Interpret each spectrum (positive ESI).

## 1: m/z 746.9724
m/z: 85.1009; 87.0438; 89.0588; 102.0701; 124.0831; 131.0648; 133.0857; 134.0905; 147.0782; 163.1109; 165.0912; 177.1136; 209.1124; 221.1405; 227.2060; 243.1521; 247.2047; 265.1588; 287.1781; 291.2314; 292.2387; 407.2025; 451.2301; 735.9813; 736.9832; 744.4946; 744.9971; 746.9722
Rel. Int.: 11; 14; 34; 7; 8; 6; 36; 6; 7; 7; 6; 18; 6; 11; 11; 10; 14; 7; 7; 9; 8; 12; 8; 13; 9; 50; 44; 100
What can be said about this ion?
Low-mass fragments fit 89.0588 C4H9O2+, 87.0438 C4H7O2+, 85.1009 C6H13+. Possible markers: 89.0588 (polyethylene glycol unit). No formula scored well. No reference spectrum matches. RT = 373 s

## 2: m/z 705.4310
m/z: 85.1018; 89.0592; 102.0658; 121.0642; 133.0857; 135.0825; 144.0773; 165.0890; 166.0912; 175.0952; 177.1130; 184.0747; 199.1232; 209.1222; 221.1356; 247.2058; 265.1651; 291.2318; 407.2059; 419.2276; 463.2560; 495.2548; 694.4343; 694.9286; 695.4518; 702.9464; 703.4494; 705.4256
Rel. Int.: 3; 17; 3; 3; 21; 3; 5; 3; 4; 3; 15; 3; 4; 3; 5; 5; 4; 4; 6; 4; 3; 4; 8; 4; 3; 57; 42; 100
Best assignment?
Low-mass fragments fit 89.0592 C4H9O2+, 85.1018 C6H13+. Possible markers: 89.0592 (polyethylene glycol unit). No formula scored well. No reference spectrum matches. RT = 373 s

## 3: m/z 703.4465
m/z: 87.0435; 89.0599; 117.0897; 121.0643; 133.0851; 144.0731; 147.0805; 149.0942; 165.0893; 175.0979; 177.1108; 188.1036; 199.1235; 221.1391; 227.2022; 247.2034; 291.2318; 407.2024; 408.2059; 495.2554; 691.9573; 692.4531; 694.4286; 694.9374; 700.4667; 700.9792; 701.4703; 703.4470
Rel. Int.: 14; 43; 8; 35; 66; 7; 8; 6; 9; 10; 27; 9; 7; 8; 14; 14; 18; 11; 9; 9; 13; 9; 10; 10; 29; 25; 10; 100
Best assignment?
Low-mass fragments fit 89.0599 C4H9O2+, 87.0435 C4H7O2+. Possible markers: 89.0599 (polyethylene glycol unit). No formula scored well. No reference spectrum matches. RT = 374 s

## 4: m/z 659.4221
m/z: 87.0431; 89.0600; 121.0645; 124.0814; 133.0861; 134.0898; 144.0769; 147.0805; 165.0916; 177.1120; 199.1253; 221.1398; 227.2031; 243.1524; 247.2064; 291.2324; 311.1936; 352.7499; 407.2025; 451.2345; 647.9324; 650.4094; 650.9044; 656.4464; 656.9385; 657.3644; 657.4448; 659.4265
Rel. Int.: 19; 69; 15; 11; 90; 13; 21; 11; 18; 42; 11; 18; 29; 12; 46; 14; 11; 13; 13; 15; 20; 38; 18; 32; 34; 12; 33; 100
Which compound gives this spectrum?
Low-mass fragments fit 165.0916 C10H13O2+, 133.0861 C6H13O3+, 89.0600 C4H9O2+, 87.0431 C4H7O2+. Possible markers: 133.0861 (polyethylene glycol unit), 89.0600 (polyethylene glycol unit). No formula scored well. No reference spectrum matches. RT = 374 s

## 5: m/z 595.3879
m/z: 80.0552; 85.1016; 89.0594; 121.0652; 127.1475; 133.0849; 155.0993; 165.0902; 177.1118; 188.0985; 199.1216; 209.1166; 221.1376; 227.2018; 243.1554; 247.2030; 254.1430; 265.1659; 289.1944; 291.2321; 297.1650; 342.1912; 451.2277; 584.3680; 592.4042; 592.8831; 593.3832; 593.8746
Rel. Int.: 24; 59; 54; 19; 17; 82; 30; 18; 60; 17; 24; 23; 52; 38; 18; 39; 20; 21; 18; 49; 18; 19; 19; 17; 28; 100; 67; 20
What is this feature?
Low-mass fragments fit 127.1475 C9H19+, 121.0652 C8H9O+, 89.0594 C4H9O2+, 85.1016 C6H13+. Possible markers: 89.0594 (polyethylene glycol unit). No formula scored well. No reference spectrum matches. RT = 374 s

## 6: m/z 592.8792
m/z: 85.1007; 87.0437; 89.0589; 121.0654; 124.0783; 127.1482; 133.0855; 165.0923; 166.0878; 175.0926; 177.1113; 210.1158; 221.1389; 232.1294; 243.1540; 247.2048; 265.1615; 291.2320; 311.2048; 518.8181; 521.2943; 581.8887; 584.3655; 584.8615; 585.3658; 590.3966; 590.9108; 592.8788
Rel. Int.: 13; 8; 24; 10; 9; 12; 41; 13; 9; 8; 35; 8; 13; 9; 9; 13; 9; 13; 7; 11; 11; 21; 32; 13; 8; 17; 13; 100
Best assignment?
Low-mass fragments fit 127.1482 C9H19+, 121.0654 C8H9O+, 89.0589 C4H9O2+, 87.0437 C4H7O2+, 85.1007 C6H13+. Possible markers: 89.0589 (polyethylene glycol unit). No formula scored well. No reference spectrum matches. RT = 375 s

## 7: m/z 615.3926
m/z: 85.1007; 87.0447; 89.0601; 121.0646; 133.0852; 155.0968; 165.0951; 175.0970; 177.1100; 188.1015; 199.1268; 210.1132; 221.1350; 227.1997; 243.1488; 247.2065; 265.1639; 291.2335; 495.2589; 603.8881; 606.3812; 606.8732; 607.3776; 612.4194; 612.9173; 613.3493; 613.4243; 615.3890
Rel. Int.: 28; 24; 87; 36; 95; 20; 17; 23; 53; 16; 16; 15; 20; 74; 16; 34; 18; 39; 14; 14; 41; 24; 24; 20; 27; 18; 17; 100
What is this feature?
Best ion formula, uncertain: C29H59O13+. A better scan would help confirm this. RT = 375 s

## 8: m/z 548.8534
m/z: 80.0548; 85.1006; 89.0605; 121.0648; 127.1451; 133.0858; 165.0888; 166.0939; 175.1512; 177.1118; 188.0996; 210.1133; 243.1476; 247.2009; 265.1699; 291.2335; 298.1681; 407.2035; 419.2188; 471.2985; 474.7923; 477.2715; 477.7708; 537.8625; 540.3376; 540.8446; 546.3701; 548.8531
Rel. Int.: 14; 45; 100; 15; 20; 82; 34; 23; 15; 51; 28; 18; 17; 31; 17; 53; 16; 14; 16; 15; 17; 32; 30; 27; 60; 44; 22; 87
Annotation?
Low-mass fragments fit 121.0648 C8H9O+, 89.0605 C4H9O2+, 85.1006 C6H13+. Possible markers: 89.0605 (polyethylene glycol unit). No formula scored well. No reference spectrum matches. RT = 376 s

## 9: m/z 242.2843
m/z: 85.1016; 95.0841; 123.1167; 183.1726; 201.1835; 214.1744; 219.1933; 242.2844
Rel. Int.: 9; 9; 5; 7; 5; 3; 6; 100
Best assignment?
The ion is C16H36N+. RT = 376 s

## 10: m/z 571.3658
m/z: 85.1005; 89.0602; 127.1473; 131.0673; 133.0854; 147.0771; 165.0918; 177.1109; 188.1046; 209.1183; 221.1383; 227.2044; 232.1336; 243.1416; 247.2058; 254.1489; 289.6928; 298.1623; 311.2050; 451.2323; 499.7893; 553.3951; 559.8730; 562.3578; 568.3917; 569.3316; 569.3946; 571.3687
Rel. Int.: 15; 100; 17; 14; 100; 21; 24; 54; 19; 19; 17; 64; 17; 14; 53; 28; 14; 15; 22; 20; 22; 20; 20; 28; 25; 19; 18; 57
assignment: C6H13+; C4H9O2+; C9H19+; -; C6H13O3+; -; -; C8H17O4+; -; -; C10H21O5+; -; -; -; C17H27O+; -; -; -; C14H31O7+; -; -; -; -; -; -; -; -; C27H55O12+ precursor
Which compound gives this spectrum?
Best ion formula, uncertain: C27H55O12+. A better scan would help confirm this. RT = 376 s

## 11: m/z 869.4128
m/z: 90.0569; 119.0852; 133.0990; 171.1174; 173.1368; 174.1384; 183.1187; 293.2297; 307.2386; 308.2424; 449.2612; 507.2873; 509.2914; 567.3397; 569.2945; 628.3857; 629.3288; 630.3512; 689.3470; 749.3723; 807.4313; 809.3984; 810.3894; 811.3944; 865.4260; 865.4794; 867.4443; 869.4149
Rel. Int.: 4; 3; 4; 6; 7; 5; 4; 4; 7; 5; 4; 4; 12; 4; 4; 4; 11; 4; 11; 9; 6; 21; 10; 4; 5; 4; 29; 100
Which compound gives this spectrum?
Best ion formula, uncertain: C41H66NaO18+. RT = 376 s

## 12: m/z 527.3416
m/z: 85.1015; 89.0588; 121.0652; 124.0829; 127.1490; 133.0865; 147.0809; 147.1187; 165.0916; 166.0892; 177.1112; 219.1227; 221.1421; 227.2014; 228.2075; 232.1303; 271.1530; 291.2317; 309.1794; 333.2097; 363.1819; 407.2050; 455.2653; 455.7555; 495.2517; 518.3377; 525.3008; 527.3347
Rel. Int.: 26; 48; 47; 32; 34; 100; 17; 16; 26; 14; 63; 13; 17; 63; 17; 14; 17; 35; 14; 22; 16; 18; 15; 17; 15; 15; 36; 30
assignment: C6H13+; C4H9O2+; C8H9O+; -; -; C6H13O3+; C10H11O+; -; C10H13O2+; -; C8H17O4+; C10H19O5+; -; C14H27O2+; -; -; C14H23O5+; -; -; -; -; -; -; -; -; -; -; -
Annotation?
Best ion formula, uncertain: C25H51O11+. A better scan would help confirm this. RT = 377 s

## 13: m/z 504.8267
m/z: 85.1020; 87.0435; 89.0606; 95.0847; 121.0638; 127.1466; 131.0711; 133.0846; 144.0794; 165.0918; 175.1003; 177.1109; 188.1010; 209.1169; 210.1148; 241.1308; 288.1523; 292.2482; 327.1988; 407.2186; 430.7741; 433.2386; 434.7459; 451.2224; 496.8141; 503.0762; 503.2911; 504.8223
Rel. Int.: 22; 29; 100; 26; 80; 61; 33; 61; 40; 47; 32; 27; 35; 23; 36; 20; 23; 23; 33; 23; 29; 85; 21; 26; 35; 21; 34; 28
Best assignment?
Low-mass fragments fit 95.0847 C7H11+, 87.0435 C4H7O2+, 85.1020 C6H13+. No formula scored well. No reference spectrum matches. RT = 377 s

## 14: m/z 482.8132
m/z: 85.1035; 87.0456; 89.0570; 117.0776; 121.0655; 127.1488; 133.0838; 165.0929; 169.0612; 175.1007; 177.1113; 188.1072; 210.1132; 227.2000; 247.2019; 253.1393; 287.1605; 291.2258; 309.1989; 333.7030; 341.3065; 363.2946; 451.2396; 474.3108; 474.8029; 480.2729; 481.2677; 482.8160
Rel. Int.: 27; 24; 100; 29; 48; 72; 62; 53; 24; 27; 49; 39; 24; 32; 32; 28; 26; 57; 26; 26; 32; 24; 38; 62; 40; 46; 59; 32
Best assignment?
Low-mass fragments fit 127.1488 C9H19+, 121.0655 C8H9O+. No formula scored well. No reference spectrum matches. RT = 378 s

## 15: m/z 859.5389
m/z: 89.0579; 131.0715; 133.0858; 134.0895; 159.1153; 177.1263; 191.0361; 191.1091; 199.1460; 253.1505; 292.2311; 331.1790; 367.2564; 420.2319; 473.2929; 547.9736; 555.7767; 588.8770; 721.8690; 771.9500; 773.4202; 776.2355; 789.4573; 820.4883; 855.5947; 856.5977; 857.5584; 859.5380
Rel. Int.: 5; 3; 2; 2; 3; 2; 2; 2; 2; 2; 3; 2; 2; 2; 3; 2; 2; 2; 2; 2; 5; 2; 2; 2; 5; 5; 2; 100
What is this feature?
Best ion formula, uncertain: C43H80NaO15+. A better scan would help confirm this. RT = 378 s

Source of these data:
Organism or sample type: Homo sapiens
Mass spectrometer: maXis
Study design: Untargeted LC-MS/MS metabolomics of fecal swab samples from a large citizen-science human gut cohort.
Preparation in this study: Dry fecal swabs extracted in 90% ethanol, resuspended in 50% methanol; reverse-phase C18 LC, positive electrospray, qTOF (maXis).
Material: feces
Extract: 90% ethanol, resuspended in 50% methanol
Clinical group: healthy
Title: AmericanGut3K dataset
